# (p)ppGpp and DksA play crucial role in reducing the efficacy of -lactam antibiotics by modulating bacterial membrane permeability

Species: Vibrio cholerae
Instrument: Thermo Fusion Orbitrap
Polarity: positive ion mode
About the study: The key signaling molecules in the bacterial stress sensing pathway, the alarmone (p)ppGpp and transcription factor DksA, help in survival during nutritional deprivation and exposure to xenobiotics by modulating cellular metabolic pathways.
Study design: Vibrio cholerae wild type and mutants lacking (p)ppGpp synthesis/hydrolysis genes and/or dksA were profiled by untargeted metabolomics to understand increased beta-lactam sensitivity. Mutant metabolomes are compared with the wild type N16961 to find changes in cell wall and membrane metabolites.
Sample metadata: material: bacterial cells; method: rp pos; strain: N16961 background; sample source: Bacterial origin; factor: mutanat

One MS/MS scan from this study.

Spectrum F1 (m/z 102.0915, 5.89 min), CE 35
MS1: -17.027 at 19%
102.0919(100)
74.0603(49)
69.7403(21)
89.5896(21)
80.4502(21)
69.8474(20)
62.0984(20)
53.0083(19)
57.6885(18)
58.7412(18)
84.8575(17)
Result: The ion is C5H12NO+. This scan alone may not settle the call. Much of the strong signal is not assigned to this ion.
